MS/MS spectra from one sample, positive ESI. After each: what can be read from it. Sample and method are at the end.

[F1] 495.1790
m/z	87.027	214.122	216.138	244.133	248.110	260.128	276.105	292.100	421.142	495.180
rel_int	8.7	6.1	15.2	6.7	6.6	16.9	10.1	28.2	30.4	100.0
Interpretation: Ranked ion formulas (unconfirmed): C23H31N2O8S+ 0.53. If right, neutral C23H30N2O8S, [M+H]+. If C23H31N2O8S+: fragment formulas: 421.142 C20H25N2O6S+, 292.100 C15H18NO3S+, 276.105 C15H18NO2S+, 260.128 C15H18NO3+, 248.110 C14H18NOS+, 244.133 C15H18NO2+, 216.138 C14H18NO+, 214.122 C14H16NO+, 87.027 C4H7S+. Neutral losses: C8H13NO5 to 292.100. Energy setting: 27.5.

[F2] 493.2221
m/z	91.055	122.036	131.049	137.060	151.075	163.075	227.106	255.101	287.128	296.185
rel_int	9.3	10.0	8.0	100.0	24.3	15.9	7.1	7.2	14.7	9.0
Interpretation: Best ion formula, uncertain: C29H33O7+. Energy setting: 27.5.
Assigned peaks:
287.128 = C17H19O4+
255.101 = C16H15O3+
227.106 = C15H15O2+
163.075 = C10H11O2+
151.075 = C9H11O2+
137.060 = C8H9O2+
131.049 = C9H7O+
122.036 = C7H6O2+•
91.055 = C7H7+

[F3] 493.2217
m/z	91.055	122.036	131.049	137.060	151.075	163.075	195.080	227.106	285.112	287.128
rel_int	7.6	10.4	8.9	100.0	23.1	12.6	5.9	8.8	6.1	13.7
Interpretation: Best ion formula, uncertain: C29H33O7+. Energy setting: 27.5.
Assigned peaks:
287.128 = C17H19O4+
285.112 = C17H17O4+
227.106 = C15H15O2+
195.080 = C14H11O+
163.075 = C10H11O2+
151.075 = C9H11O2+
137.060 = C8H9O2+
131.049 = C9H7O+
122.036 = C7H6O2+•
91.055 = C7H7+

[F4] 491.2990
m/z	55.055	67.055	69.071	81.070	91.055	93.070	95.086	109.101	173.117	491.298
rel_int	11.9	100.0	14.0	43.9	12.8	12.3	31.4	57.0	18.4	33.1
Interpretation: Small ions: 173.117 C9H17O3+, 109.101 C8H13+, 95.086 C7H11+, 93.070 C7H9+, 91.055 C7H7+, 81.070 C6H9+. Energy setting: 27.5.

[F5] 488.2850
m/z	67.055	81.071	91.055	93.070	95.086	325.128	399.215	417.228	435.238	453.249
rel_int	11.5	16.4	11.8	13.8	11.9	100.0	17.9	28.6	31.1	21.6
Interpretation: C24H42NO9+; most likely C24H38O9 as [M+NH4]+. No structure assigned. Energy setting: 27.5.
Assigned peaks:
453.249 = C24H37O8+
435.238 = C24H35O7+
417.228 = C24H33O6+
95.086 = C7H11+
93.070 = C7H9+
91.055 = C7H7+
81.071 = C6H9+
67.055 = C5H7+

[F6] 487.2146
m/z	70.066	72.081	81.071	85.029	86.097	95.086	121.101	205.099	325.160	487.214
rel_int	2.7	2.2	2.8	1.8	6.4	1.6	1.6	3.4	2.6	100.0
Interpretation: Small ions: 121.101 C9H13+, 95.086 C7H11+, 86.097 C5H12N+, 85.029 C4H5O2+. Possible markers: 86.097 (leucine or isoleucine immonium). Energy setting: 27.5.

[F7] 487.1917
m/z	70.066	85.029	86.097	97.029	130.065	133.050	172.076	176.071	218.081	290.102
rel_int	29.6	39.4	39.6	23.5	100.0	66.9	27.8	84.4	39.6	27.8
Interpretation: Likely O=C(O)Cc1cn(C2OCC(O)C(O)C2OC2OC(CO)C(O)C(O)C2O)c2ccccc12 or a close isomer (C21H27NO11, [M+NH4]+). Energy setting: 27.5.
Assigned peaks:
290.102 = C15H16NO5+
218.081 = C12H12NO3+
176.071 = C10H10NO2+
172.076 = C11H10NO+
133.050 = C5H9O4+
130.065 = C9H8N+
97.029 = C5H5O2+
86.097 = C5H12N+
85.029 = C4H5O2+
70.066 = C4H8N+
Structure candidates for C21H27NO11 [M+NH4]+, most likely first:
O=C(O)Cc1cn(C2OCC(O)C(O)C2OC2OC(CO)C(O)C(O)C2O)c2ccccc12, p=0.23
none of these, p=0.77

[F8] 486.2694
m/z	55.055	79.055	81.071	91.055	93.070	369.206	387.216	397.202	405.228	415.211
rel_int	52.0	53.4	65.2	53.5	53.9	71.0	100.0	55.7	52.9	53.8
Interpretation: Best ion formula, uncertain: C24H40NO9+. Energy setting: 27.5.
Assigned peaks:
405.228 = C23H33O6+
397.202 = C24H29O5+
387.216 = C23H31O5+
93.070 = C7H9+
91.055 = C7H7+
81.071 = C6H9+
79.055 = C6H7+
55.055 = C4H7+

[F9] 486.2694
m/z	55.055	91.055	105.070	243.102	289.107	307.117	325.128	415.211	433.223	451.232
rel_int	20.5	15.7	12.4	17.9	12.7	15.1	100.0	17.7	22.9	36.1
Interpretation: C24H40NO9+; most likely C24H36O9 as [M+NH4]+. No structure assigned. Energy setting: 27.5.

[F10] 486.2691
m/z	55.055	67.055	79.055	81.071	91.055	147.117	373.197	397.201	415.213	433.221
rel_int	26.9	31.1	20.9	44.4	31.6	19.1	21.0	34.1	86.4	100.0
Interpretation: C24H40NO9+; most likely C24H36O9 as [M+NH4]+. No structure assigned. Energy setting: 27.5.
Assigned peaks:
415.213 = C24H31O6+
397.201 = C24H29O5+
147.117 = C11H15+
91.055 = C7H7+
81.071 = C6H9+
79.055 = C6H7+
67.055 = C5H7+
55.055 = C4H7+

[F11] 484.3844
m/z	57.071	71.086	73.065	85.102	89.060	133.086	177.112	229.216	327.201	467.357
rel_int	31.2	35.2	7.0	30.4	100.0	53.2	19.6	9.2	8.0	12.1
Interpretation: [M+NH4]+ of C24H50O8; a weak lead is CCCCCCCCCCOCCOCCOCCOCCOCCOCCOCCO or something close to it. Likely class: Organooxygen compounds. Energy setting: 27.5.
Assigned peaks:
229.216 = C14H29O2+
177.112 = C8H17O4+
133.086 = C6H13O3+
89.060 = C4H9O2+
85.102 = C6H13+
73.065 = C4H9O+
71.086 = C5H11+
57.071 = C4H9+
Structure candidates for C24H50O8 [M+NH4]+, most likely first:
CCCCCCCCCCOCCOCCOCCOCCOCCOCCOCCO, p=0.68
none of these, p=0.32

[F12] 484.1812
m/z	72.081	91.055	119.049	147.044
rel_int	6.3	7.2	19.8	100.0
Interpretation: Best ion formula, uncertain: C22H30NO11+. Energy setting: 27.5.
Assigned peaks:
147.044 = C9H7O2+
119.049 = C8H7O+
91.055 = C7H7+
72.081 = C4H10N+

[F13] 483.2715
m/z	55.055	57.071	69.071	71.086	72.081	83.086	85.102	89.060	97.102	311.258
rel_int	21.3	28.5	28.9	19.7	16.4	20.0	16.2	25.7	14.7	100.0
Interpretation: C22H44O9P+; most likely C22H43O9P as [M+H]+. No structure assigned. Likely class: Glycerophospholipids. Energy setting: 27.5.
Assigned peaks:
311.258 = C19H35O3+
97.102 = C7H13+
89.060 = C4H9O2+
85.102 = C6H13+
83.086 = C6H11+
71.086 = C5H11+
69.071 = C5H9+
57.071 = C4H9+
55.055 = C4H7+

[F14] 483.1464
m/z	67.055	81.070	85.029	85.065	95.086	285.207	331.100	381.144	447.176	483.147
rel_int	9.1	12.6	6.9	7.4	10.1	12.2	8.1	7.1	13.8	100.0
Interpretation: Small ions: 95.086 C7H11+, 85.065 C5H9O+, 85.029 C4H5O2+, 81.070 C6H9+. Energy setting: 27.5.

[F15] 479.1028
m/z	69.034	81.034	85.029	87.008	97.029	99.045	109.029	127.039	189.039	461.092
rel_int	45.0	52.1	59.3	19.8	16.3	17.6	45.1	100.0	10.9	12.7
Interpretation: C18H23O15+; most likely C18H22O15 as [M+H]+. No structure assigned. Energy setting: 27.5.
Assigned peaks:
189.039 = C7H9O6+
127.039 = C6H7O3+
109.029 = C6H5O2+
99.045 = C5H7O2+
97.029 = C5H5O2+
87.008 = C3H3O3+
85.029 = C4H5O2+
81.034 = C5H5O+
69.034 = C4H5O+

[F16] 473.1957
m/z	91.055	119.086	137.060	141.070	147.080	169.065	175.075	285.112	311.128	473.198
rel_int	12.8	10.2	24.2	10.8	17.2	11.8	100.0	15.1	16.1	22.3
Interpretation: Ranked ion formulas (unconfirmed): C29H29O6+ 0.87. If C29H29O6+: fragments: 311.128 C19H19O4+, 285.112 C17H17O4+, 175.075 C11H11O2+, 169.065 C12H9O+, 147.080 C10H11O+, 141.070 C11H9+, 137.060 C8H9O2+, 119.086 C9H11+, 91.055 C7H7+. Energy setting: 27.5.

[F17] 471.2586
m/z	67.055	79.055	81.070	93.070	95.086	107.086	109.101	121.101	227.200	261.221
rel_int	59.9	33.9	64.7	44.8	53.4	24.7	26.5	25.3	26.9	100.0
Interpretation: C24H39O9+; most likely C24H38O9 as [M+H]+. No structure assigned. Energy setting: 27.5.
Assigned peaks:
261.221 = C18H29O+
227.200 = C14H27O2+
121.101 = C9H13+
109.101 = C8H13+
107.086 = C8H11+
95.086 = C7H11+
93.070 = C7H9+
81.070 = C6H9+
79.055 = C6H7+
67.055 = C5H7+

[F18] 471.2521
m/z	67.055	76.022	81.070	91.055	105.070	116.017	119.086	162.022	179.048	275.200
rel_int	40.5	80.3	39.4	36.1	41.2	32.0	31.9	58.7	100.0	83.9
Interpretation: Small ions: 119.086 C9H11+, 105.070 C8H9+, 91.055 C7H7+, 81.070 C6H9+. Possible markers: 91.055 (benzyl or tropylium). Energy setting: 27.5.

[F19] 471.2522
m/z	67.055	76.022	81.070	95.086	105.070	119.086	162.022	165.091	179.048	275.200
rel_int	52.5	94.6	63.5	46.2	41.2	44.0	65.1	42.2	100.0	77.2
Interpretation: Small ions: 119.086 C9H11+, 105.070 C8H9+, 95.086 C7H11+, 81.070 C6H9+. Energy setting: 27.5.

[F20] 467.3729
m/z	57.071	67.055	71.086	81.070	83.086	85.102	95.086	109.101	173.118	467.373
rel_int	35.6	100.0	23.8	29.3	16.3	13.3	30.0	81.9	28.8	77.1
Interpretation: Best ion formula, uncertain: C28H51O5+. Energy setting: 27.5.
Assigned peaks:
467.373 = precursor
173.118 = C9H17O3+
109.101 = C8H13+
95.086 = C7H11+
85.102 = C6H13+
83.086 = C6H11+
81.070 = C6H9+
71.086 = C5H11+
67.055 = C5H7+
57.071 = C4H9+

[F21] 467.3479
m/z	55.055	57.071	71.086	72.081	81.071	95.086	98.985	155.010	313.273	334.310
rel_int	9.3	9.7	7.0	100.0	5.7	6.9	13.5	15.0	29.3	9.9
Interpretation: Best ion formula, uncertain: C26H47N2O5+. Energy setting: 27.5.
Assigned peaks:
95.086 = C7H11+
81.071 = C6H9+
72.081 = C4H10N+
71.086 = C5H11+
57.071 = C4H9+
55.055 = C4H7+

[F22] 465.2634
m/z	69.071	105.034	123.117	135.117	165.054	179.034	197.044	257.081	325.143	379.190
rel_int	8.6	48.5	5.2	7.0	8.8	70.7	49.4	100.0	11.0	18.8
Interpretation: C29H37O5+; most likely C29H36O5 as [M+H]+. No structure assigned. Energy setting: 27.5.
Assigned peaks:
379.190 = C24H27O4+
325.143 = C20H21O4+
257.081 = C15H13O4+
197.044 = C9H9O5+
179.034 = C9H7O4+
165.054 = C9H9O3+
135.117 = C10H15+
123.117 = C9H15+
105.034 = C7H5O+
69.071 = C5H9+

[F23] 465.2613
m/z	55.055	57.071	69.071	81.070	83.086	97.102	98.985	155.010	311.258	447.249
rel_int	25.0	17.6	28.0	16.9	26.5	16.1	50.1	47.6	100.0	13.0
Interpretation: Best ion formula, uncertain: C22H42O8P+. Energy setting: 27.5.
Assigned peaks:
155.010 = C3H8O5P+
98.985 = H4O4P+
97.102 = C7H13+
83.086 = C6H11+
81.070 = C6H9+
69.071 = C5H9+
57.071 = C4H9+
55.055 = C4H7+

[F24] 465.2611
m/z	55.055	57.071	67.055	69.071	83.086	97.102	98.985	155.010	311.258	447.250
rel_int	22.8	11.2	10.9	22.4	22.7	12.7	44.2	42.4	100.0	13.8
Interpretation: A weak lead: LPG 16:1, C22H43O9P, [M+H-H2O]+. Energy setting: 27.5.
Assigned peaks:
447.250 = C22H40O7P+
311.258 = C19H35O3+
155.010 = C3H8O5P+
98.985 = H4O4P+
97.102 = C7H13+
83.086 = C6H11+
69.071 = C5H9+
67.055 = C5H7+
57.071 = C4H9+
55.055 = C4H7+

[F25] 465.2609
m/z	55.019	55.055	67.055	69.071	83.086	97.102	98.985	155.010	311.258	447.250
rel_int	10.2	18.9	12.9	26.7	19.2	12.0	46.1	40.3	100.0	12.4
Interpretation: Best ion formula, uncertain: C22H42O8P+. Energy setting: 27.5.
Assigned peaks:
447.250 = C22H40O7P+
155.010 = C3H8O5P+
98.985 = H4O4P+
97.102 = C7H13+
83.086 = C6H11+
69.071 = C5H9+
67.055 = C5H7+
55.055 = C4H7+
55.019 = C3H3O+

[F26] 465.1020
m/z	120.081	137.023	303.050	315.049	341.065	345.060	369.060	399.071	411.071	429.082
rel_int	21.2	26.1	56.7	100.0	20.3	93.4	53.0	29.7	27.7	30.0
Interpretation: Neutral losses: 2 H2O to 429.082, 3 H2O to 411.071, C6H10O5 to 303.050. Small ions: 137.023 C7H5O3+, 120.081 C8H10N+. Possible markers: 120.081 (phenylalanine immonium). Energy setting: 27.5.

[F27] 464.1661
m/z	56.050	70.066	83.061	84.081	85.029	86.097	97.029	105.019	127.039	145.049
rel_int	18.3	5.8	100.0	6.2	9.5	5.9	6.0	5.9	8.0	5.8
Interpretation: Ranked ion formulas (unconfirmed): C21H26N3O9+ 0.44. Small ions: 127.039 C6H7O3+, 105.019 C3H5O4+, 97.029 C5H5O2+, 86.097 C5H12N+, 83.061 C4H7N2+. Energy setting: 27.5.

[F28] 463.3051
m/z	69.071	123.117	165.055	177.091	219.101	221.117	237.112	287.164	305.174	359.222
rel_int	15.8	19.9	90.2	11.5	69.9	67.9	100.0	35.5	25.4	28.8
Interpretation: C27H43O6+; most likely C27H42O6 as [M+H]+. No structure assigned. Energy setting: 27.5.
Assigned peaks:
359.222 = C22H31O4+
305.174 = C18H25O4+
287.164 = C18H23O3+
237.112 = C13H17O4+
221.117 = C13H17O3+
219.101 = C13H15O3+
177.091 = C11H13O2+
165.055 = C9H9O3+
123.117 = C9H15+
69.071 = C5H9+

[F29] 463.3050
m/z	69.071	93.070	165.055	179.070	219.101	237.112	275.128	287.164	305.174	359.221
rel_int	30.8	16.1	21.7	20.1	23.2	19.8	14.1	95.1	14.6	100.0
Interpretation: C27H43O6+; most likely C27H42O6 as [M+H]+. No structure assigned. Energy setting: 27.5.
Assigned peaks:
287.164 = C18H23O3+
275.128 = C16H19O4+
237.112 = C13H17O4+
219.101 = C13H15O3+
179.070 = C10H11O3+
165.055 = C9H9O3+
93.070 = C7H9+
69.071 = C5H9+

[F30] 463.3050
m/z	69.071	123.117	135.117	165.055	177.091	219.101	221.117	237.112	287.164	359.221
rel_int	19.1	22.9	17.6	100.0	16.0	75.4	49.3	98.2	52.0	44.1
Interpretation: C27H43O6+; most likely C27H42O6 as [M+H]+. No structure assigned. Energy setting: 27.5.
Assigned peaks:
359.221 = C22H31O4+
287.164 = C18H23O3+
237.112 = C13H17O4+
221.117 = C13H17O3+
219.101 = C13H15O3+
177.091 = C11H13O2+
165.055 = C9H9O3+
135.117 = C10H15+
123.117 = C9H15+
69.071 = C5H9+

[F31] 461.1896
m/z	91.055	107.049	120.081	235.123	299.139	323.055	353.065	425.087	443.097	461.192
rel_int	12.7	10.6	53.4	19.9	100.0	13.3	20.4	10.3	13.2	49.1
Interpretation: Neutral losses: C6H10O5 to 299.139. Small ions: 120.081 C8H10N+, 107.049 C7H7O+, 91.055 C7H7+. Possible markers: 120.081 (phenylalanine immonium). Energy setting: 27.5.

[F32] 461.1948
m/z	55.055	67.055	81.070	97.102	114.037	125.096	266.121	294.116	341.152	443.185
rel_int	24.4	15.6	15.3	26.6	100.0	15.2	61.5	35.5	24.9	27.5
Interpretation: Ranked ion formulas (unconfirmed): C20H33N2O8S+ 0.73. If right, neutral C20H32N2O8S, [M+H]+. If C20H33N2O8S+: fragment formulas: 443.185 C20H31N2O7S+, 294.116 C15H20NO3S+, 266.121 C14H20NO2S+, 125.096 C8H13O+, 114.037 C5H8NS+, 97.102 C7H13+, 81.070 C6H9+, 67.055 C5H7+, 55.055 C4H7+. Neutral losses: H2O to 443.185. Energy setting: 27.5.

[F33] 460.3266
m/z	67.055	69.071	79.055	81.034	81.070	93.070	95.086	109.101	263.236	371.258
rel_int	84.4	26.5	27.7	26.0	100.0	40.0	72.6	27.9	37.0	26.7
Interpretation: A weak lead: FA 18:2 ester of glucose, C24H42O7, [M+NH4]+. Energy setting: 27.5.
Assigned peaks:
371.258 = C24H35O3+
109.101 = C8H13+
95.086 = C7H11+
93.070 = C7H9+
81.070 = C6H9+
81.034 = C5H5O+
79.055 = C6H7+
69.071 = C5H9+
67.055 = C5H7+

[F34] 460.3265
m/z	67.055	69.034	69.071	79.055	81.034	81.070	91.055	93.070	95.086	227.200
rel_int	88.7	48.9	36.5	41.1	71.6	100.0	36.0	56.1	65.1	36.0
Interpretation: A weak lead: FA 18:2 ester of glucose, C24H42O7, [M+NH4]+. Energy setting: 27.5.
Assigned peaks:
227.200 = C14H27O2+
95.086 = C7H11+
93.070 = C7H9+
91.055 = C7H7+
81.070 = C6H9+
81.034 = C5H5O+
79.055 = C6H7+
69.071 = C5H9+
69.034 = C4H5O+
67.055 = C5H7+

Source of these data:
Species named by the depositors: Passiflora edulis
Instrument: Q Exactive
Data set: Reference metabolome of Passiflora edulis, several tissues, redundant spectra removed
